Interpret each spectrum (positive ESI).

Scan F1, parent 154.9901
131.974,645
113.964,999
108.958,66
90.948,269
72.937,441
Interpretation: Reads as inorganic or metal-containing ion. Estimated probability 0.80. Observed at 13.3 min.

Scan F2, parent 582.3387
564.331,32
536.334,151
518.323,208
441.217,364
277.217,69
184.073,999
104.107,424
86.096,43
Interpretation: Neutral losses: CH2O2 to 536.334, CH2O2 + H2O to 518.323. Low-mass fragments fit 104.107 C5H14NO+. Observed at 13.3 min.

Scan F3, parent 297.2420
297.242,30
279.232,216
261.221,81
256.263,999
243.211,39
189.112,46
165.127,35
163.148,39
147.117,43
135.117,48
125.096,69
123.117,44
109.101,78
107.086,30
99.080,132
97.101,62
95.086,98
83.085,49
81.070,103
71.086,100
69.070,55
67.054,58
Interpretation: Neutral losses: H2O to 279.232. Assigned ions: 279.232 C18H31O2+, 261.221 C18H29O+, 99.080 C6H11O+, 95.086 C7H11+, 81.070 C6H9+, 71.086 C5H11+. The ion is C18H33O3+. Some main peaks are unassigned, so the spectrum may be mixed. Observed at 13.7 min.

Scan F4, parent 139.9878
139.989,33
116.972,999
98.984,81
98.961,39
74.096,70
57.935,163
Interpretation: Reads as inorganic or metal-containing ion. Estimated probability 0.80. Observed at 13.2 min.

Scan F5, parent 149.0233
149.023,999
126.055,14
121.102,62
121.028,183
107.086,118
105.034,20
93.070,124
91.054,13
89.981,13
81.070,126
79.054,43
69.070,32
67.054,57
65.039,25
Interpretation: Neutral losses: CO to 121.028, CO2 to 105.034. Fragment formulas: 121.028 C7H5O2+, 105.034 C7H5O+, 65.039 C5H5+. The ion is C8H5O3+. Observed at 13.2 min.

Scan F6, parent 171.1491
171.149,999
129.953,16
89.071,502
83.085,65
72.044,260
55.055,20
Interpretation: Likely formula C9H18N2O ([M+H]+, ion C9H19N2O+). Estimated probability 0.89. Observed at 13.2 min.
Structure candidates for C9H18N2O [M+H]+, most likely first: 3-Cyclohexyl-1,1-dimethylurea, CN(C)C(=O)NC1CCCCC1 0.28; none of these 0.72

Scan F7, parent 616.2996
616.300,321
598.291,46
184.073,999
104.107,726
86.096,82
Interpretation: Low-mass fragments fit 104.107 C5H14NO+, 86.096 C5H12N+. Observed at 13.7 min.

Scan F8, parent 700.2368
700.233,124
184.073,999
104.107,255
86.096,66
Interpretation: Low-mass fragments fit 104.107 C5H14NO+, 86.096 C5H12N+. Observed at 13.6 min.

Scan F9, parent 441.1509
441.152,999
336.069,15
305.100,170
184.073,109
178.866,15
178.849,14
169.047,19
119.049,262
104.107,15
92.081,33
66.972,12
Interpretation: Low-mass fragments fit 104.107 C5H14NO+. Observed at 13.2 min.

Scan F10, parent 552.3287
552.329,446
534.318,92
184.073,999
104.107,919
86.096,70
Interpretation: Tentatively the lipid LPC 18:2;O2 (C26H50NO9P, [M+H]+). Estimated probability 0.91. Observed at 13.4 min.

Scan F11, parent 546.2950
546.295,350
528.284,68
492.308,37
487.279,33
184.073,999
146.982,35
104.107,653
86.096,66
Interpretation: Low-mass fragments fit 104.107 C5H14NO+, 86.096 C5H12N+. Observed at 13.6 min.

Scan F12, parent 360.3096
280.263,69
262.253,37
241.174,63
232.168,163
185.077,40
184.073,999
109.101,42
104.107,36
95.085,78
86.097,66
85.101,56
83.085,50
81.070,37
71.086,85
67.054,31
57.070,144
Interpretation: Low-mass fragments fit 95.085 C7H11+, 86.097 C5H12N+, 85.101 C6H13+, 71.086 C5H11+, 57.070 C4H9+. Observed at 13.7 min.

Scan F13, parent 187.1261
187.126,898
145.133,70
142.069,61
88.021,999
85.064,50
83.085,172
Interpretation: Main product ions: 142.069 C7H12NS+, 88.021 C3H6NS+, 83.085 C6H11+. Likely 3-cyclohexyl-1,1-dimethylthiourea, CN(C)C(=S)NC1CCCCC1 (C9H18N2S, [M+H]+). Estimated probability 0.75. Observed at 13.2 min.
Structure candidates for C9H18N2S [M+H]+, most likely first: 3-cyclohexyl-1,1-dimethylthiourea, CN(C)C(=S)NC1CCCCC1 0.75; none of these 0.25

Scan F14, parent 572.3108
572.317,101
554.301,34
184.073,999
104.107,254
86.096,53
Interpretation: Best ion formula, uncertain: C30H48NNaO6P+. Another ion of the same compound would help confirm this. Estimated probability 0.54. Observed at 13.7 min.

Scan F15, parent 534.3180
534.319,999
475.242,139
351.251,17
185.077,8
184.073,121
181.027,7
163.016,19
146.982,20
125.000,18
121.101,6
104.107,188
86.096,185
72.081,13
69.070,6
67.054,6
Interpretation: Assigned ions: 475.242 C21H41NaO8P+, 104.107 C5H14NO+, 86.096 C5H12N+. Tentatively the lipid LPC 16:0;O (C24H50NO8P, [M+Na]+). Estimated probability 0.94. Observed at 13.4 min.

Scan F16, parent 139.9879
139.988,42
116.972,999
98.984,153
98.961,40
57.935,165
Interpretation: Reads as inorganic or metal-containing ion. Estimated probability 0.80. Observed at 13.7 min.

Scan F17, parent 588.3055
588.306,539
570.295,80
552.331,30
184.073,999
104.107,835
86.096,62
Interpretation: Low-mass fragments fit 104.107 C5H14NO+, 86.096 C5H12N+. Observed at 13.5 min.

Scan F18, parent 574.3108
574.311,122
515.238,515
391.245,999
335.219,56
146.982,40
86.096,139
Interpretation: Neutral losses: C3H9N to 515.238. Fragments: 515.238 C23H41NaO9P+, 391.245 C21H36NaO5+, 335.219 C18H32NaO4+, 146.982 C2H5NaO4P+, 86.096 C5H12N+. Tentatively the lipid LPC 18:2;O2 (C26H50NO9P, [M+Na]+). Estimated probability 0.66. Observed at 13.2 min.

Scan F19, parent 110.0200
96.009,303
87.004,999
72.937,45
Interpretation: Likely magnesium adduct ion: MgC2H4N3O+. Estimated probability 0.92. Observed at 13.5 min.

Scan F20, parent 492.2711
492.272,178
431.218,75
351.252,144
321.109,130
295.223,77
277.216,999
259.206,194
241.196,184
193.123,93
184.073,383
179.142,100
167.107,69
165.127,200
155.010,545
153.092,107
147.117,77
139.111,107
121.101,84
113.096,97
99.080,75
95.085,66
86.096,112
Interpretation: Neutral losses: C2H8NO4P to 351.252. Best ion formula, uncertain: C23H43NO8P+. Estimated probability 0.53. Observed at 13.3 min.

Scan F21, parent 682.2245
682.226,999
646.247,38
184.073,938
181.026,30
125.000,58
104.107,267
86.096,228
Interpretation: Low-mass fragments fit 104.107 C5H14NO+, 86.096 C5H12N+. Observed at 13.4 min.

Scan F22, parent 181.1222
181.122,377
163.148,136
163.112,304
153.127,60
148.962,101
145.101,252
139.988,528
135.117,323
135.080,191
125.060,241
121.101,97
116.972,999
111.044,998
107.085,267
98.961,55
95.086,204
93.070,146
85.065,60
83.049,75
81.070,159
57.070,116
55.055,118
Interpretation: Neutral losses: H2O to 163.112, 2 H2O to 145.101, CH2O2 to 135.117, C4H8 to 125.060. Likely formula C11H16O2 ([M+H]+, ion C11H17O2+). Estimated probability 0.83. Observed at 13.7 min.

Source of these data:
Source: Homo sapiens
Preparation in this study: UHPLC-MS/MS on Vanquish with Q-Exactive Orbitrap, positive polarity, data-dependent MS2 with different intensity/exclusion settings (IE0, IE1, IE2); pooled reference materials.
Material: serum (reference material SRM 971)
Method: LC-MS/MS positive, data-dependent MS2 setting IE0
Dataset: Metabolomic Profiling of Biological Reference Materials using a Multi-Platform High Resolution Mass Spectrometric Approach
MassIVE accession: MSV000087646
